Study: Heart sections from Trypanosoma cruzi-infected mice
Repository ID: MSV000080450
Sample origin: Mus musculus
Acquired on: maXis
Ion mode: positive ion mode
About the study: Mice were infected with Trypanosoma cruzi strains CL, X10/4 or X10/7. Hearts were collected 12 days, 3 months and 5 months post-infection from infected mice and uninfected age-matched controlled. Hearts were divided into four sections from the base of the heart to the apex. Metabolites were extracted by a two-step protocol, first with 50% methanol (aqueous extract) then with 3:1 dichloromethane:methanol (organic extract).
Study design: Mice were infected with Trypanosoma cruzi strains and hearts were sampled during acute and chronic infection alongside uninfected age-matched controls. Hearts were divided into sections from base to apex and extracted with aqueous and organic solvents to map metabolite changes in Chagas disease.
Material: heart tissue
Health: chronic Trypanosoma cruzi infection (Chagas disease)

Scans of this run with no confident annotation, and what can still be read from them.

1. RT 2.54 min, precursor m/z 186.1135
less abundant [5 to 25%] | 97.068	100.054	83.038
abundant [over 25%] | 140.108 [C8H14NO+ loss of CH2O2]	122.099	80.049 [C5H6N+ loss of C4H10O3]	84.045 [C4H6NO+ loss of C5H10O2]	186.113 [precursor]	84.083	79.055 [C6H7+ loss of C3H9NO3]
C9H16NO3+; most likely C9H15NO3 as [M+H]+. No structure assigned.
Chance of each structure for C9H15NO3 [M+H]+: 8% tetrahydrotyrosine, NC(CC1C=CC(O)CC1)C(=O)O; 4% O=C(O)C1CC2C(O)CCCC2N1; 88% other

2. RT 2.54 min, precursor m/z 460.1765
less abundant [5 to 25%] | 107.086 [C8H11+]
abundant [over 25%] | 84.044 [C4H6NO+]	93.071 [C7H9+]	177.034	76.022 [C2H6NS+]	85.040 [C3H5N2O+]	91.055 [C7H7+]	79.055 [C6H7+]	130.050 [C5H8NO3+]	179.048
Tentative composition C19H30N3O8S+.
Chance of each structure for C19H29N3O8S [M+H]+: 10% CCC=CC=CC(CC(=O)O)SCC(NC(=O)CCC(N)C(=O)O)C(=O)NCC(=O)O (in silico); 90% other

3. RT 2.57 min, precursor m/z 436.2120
less abundant [5 to 25%] | 162.023 [C5H8NO3S+]	287.142	116.016 [C4H6NOS+]	184.075	88.021 [C3H6NS+]	87.027 [C4H7S+]	89.008
abundant [over 25%] | 84.044 [C4H6NO+]	76.021 [C2H6NS+]	159.085 [C8H15OS+]
C18H34N3O7S+; most likely C18H33N3O7S as [M+H]+. No structure assigned.
Chance of each structure for C18H33N3O7S [M+H]+: 6% NC(CCC(=O)NC(CSCCCCCCCCO)C(=O)NCC(=O)O)C(=O)O (in silico); 5% CCCCCC(CCO)SCC(NC(=O)CCC(N)C(=O)O)C(=O)NCC(=O)O (in silico); 3% Glutamyl-S-(C8H17O)-cysteinylglycine, CCCCCCCC(O)SCC(NC(=O)CCC(N)C(=O)O)C(=O)NCC(=O)O; 86% other

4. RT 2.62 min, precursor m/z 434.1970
less abundant [5 to 25%] | 109.102 [C8H13+]	137.045 [C4H9O5+]	202.128 [C10H20NOS+]	104.110	184.074	88.024
abundant [over 25%] | 84.044 [C4H6NO+]	76.022 [C2H6NS+]	159.084 [C8H15OS+]	116.021
C18H32N3O7S+; most likely C18H31N3O7S as [M+H]+. No structure assigned. This scan alone may not settle the call.
Chance of each structure for C18H31N3O7S [M+H]+: 12% CCCCCC(=O)CCSCC(NC(=O)CCC(N)C(=O)O)C(=O)NCC(=O)O (in silico); 9% CCCCCC(CC=O)SCC(NC(=O)CCC(N)C(=O)O)C(=O)NCC(=O)O; 79% other

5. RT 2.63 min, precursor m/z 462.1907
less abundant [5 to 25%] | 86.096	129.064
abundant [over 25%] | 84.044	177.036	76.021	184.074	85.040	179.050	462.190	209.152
Fragments with one fitting formula: 86.096 C5H12N+, 85.040 C3H5N2O+. Formula: undetermined. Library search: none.

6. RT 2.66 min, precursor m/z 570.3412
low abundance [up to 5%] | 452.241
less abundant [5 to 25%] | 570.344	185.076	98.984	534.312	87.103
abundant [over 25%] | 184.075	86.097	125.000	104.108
Fragments with one fitting formula: 104.108 C5H14NO+, 86.097 C5H12N+. Formula: undetermined. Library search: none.

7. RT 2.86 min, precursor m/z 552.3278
low abundance [up to 5%] | 79.054	87.099
less abundant [5 to 25%] | 552.331 [precursor]	185.075	534.319 [C26H49NO8P+ loss of H2O]	98.983 [H4O4P+]
abundant [over 25%] | 184.075	86.097 [C5H12N+]	125.000 [C2H6O4P+]	104.107 [C5H14NO+]
Tentatively the lipid PC 18:1;O (C26H50NO9P, [M+H]+).

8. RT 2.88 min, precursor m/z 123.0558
less abundant [5 to 25%] | 78.034 [C5H4N+ loss of CH3NO]	96.043 [C5H6NO+ loss of HCN]	97.052	95.059 [C5H7N2+ loss of CO]
abundant [over 25%] | 123.055 [precursor]	80.049 [C5H6N+ loss of HNCO]
Tentatively Nicotinamide, NC(=O)c1cccnc1 or a related isomer (C6H6N2O, [M+H]+).
Chance of each structure for C6H6N2O [M+H]+: 48% Nicotinamide, NC(=O)c1cccnc1; 10% Isonicotinamide, NC(=O)c1ccncc1; 42% other

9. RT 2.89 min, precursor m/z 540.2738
low abundance [up to 5%] | 184.071 [C7H10N3O3+]	84.045	218.164	162.024
less abundant [5 to 25%] | 217.160	234.193	308.092	179.048	76.021 [C2H6NS+]
abundant [over 25%] | 233.192
Tentative composition C26H42N3O7S+.

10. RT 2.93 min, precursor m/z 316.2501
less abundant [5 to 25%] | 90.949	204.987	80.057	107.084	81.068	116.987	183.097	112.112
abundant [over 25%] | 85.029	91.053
Tentative composition C17H34NO4+. Some main peaks are unassigned, so the spectrum may be mixed.

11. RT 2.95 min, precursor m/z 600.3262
less abundant [5 to 25%] | 76.022	143.012	98.985 [H4O4P+]	116.015	185.077	600.333 [precursor]
abundant [over 25%] | 184.075	86.096 [C5H12N+]	125.000 [C2H6O4P+]	104.107 [C5H14NO+]
Ion formula C30H51NO9P+; adduct and structure open. This scan alone may not settle the call.

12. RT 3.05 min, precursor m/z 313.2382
abundant [over 25%] | 156.078	81.069 [C6H9+]	108.045	92.050	110.061	83.049 [C5H7O+]	91.055 [C7H7+]	154.062	95.085 [C7H11+]	93.070 [C7H9+]
C18H33O4+; most likely C18H32O4 as [M+H]+. No structure assigned.

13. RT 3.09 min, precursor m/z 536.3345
low abundance [up to 5%] | 143.011 [C2H8O5P+]	87.099	98.983
less abundant [5 to 25%] | 534.322	185.078	518.322 [C26H49NO7P+ loss of H2O]
abundant [over 25%] | 184.074	86.096 [C5H12N+]	125.000 [C2H6O4P+]	104.107 [C5H14NO+]
C26H51NO8P+; most likely C26H50NO8P as [M+H]+. No structure assigned. Class: Glycerophospholipids.

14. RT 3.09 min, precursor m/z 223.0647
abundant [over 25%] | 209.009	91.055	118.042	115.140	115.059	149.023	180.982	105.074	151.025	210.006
Tentative composition C9H19S3+. This scan alone may not settle the call. Some main peaks are unassigned, so the spectrum may be mixed.

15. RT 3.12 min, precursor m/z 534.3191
low abundance [up to 5%] | 185.079	186.082	87.099
less abundant [5 to 25%] | 98.985 [H4O4P+]	534.321 [precursor]	81.070 [C6H9+]
abundant [over 25%] | 184.074	86.097 [C5H12N+]	125.000 [C2H6O4P+]	104.107 [C5H14NO+]
Likely the lipid PC 18:2 (C26H48NO8P, [M+H]+).

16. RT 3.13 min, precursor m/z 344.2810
less abundant [5 to 25%] | 344.284 [precursor]	91.055 [C7H7+]	80.046	81.075	109.104	166.082	100.933	105.073	157.091
abundant [over 25%] | 85.028 [C4H5O2+]
Tentative composition C19H38NO4+.

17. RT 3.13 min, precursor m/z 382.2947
less abundant [5 to 25%] | 144.102 [C7H14NO2+]	187.074 [C12H11O2+ loss of C10H29NO2]	229.111	119.050 [C8H7O+]	107.086 [C8H11+]	95.051 [C6H7O+]	95.087 [C7H11+]	123.119 [C9H15+]
abundant [over 25%] | 85.029 [C4H5O2+]	382.297 [precursor]
Ion formula C22H40NO4+; adduct and structure open. This scan alone may not settle the call.

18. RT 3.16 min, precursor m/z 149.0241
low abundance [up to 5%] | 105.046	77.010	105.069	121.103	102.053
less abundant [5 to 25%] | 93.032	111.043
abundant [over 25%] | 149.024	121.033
Ion formula C8H5O3+; adduct and structure open. This scan alone may not settle the call.

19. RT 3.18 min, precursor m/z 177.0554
low abundance [up to 5%] | 167.036	111.046	155.023	95.008
less abundant [5 to 25%] | 93.033 [C6H5O+ loss of C4H4O2]	150.027
abundant [over 25%] | 149.024 [C8H5O3+ loss of C2H4]	121.029 [C7H5O2+ loss of C3H4O]
[M+H-H2O]+ of C10H10O4; best candidate, uncertain: Monoethyl phthalate, CCOC(=O)c1ccccc1C(=O)O.
Chance of each structure for C10H10O4 [M+H-H2O]+: 59% Monoethyl phthalate, CCOC(=O)c1ccccc1C(=O)O; 41% other

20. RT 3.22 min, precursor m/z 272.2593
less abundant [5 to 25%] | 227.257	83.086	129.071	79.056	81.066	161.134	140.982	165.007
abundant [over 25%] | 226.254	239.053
C16H34NO2+; most likely C16H33NO2 as [M+H]+. No structure assigned.

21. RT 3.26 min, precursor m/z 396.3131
less abundant [5 to 25%] | 396.312 [precursor]	81.070 [C6H9+]	91.058	84.083	95.047	93.069 [C7H9+]	137.066	123.083 [C8H11O+]	215.118
abundant [over 25%] | 85.029 [C4H5O2+]
Tentative composition C23H42NO4+. Class: Fatty Acyls.

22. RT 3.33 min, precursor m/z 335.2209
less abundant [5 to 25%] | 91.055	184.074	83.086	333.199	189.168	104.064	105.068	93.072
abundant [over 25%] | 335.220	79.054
Fragments with one fitting formula: 91.055 C7H7+, 83.086 C6H11+. Formula: undetermined. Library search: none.

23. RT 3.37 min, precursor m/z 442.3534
low abundance [up to 5%] | 132.100	93.068	149.137	83.084
less abundant [5 to 25%] | 442.353 [precursor]	81.070 [C6H9+]	95.087 [C7H11+]	86.031	144.105
abundant [over 25%] | 85.028 [C4H5O2+]
Tentative composition C25H48NO5+.

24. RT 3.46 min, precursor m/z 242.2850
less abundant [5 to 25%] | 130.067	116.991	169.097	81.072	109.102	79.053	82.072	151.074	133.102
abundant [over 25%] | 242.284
Ion formula C16H36N+; adduct and structure open. This scan alone may not settle the call.

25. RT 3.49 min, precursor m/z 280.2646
less abundant [5 to 25%] | 109.102 [C8H13+ loss of C10H21NO]	77.036	105.069 [C8H9+ loss of C10H25NO]	133.103 [C10H13+ loss of C8H21NO]	107.085 [C8H11+ loss of C10H23NO]	93.066	145.102 [C11H13+ loss of C7H21NO]
abundant [over 25%] | 81.069 [C6H9+ loss of C12H25NO]	95.086 [C7H11+ loss of C11H23NO]	79.054 [C6H7+]
Tentative composition C18H34NO+.

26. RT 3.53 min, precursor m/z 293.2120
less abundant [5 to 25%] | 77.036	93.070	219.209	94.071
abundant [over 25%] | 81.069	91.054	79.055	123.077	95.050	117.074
Ion formula C18H29O3+; adduct and structure open. Some main peaks are unassigned, so the spectrum may be mixed.

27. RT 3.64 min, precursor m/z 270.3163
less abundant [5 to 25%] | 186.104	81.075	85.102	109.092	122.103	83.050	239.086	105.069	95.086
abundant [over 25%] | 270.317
Ion formula C18H40N+; adduct and structure open. This scan alone may not settle the call.

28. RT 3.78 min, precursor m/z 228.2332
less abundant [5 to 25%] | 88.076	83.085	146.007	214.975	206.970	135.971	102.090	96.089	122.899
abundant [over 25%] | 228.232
C14H30NO+; most likely C14H29NO as [M+H]+. No structure assigned.

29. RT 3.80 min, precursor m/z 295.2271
less abundant [5 to 25%] | 96.088	83.049 [C5H7O+]	91.055 [C7H7+]	95.048 [C6H7O+]	95.084 [C7H11+]	165.123
abundant [over 25%] | 79.054 [C6H7+]	81.070 [C6H9+]	81.032	93.069 [C7H9+]
Tentative composition C18H31O3+.

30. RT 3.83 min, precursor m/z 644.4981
less abundant [5 to 25%] | 133.089	84.044	221.140 [C10H21O5+]	184.072	217.104 [C17H13+]	522.251	160.096 [C7H14NO3+]	459.271
abundant [over 25%] | 89.061 [C4H9O2+]	86.095
Tentative composition C32H70NO11+.

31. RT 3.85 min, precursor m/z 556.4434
less abundant [5 to 25%] | 556.442 [precursor]	371.230 [C16H35O9+ loss of C12H27N]	123.058	133.084 [C6H13O3+]	178.125 [C11H16NO+]	156.111	177.104	168.981	539.428
abundant [over 25%] | 89.060 [C4H9O2+]
C28H62NO9+; most likely C28H58O9 as [M+NH4]+. No structure assigned. This scan alone may not settle the call.
Chance of each structure for C28H58O9 [M+NH4]+: 37% Octaethylene glycol monododecyl ether, CCCCCCCCCCCCOCCOCCOCCOCCOCCOCCOCCOCCO; 4% CCCCCCOCCOCCOCCOCCOCCOCCOCCOCCOCCCCCC; 3% CC(C)CC(C)CC(CC(C)C)OCCOCCOCCOCCOCCOCCOCCOCCO; 56% other

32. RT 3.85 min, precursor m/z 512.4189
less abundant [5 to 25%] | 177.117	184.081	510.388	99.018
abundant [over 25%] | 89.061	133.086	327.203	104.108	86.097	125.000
Fragments with one fitting formula: 104.108 C5H14NO+, 99.018 C3H3N2O2+, 89.061 C4H9O2+, 86.097 C5H12N+. Formula: undetermined. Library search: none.

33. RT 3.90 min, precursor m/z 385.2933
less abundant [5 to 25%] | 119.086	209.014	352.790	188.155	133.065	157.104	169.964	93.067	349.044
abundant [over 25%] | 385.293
Fragments with one fitting formula: 119.086 C9H11+. Formula: undetermined. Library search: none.

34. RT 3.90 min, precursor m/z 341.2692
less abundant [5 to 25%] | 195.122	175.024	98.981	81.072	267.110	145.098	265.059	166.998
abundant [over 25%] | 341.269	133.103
Tentative composition C20H37O4+. This ion alone may not settle the call. Some main peaks are unassigned, so the spectrum may be mixed.
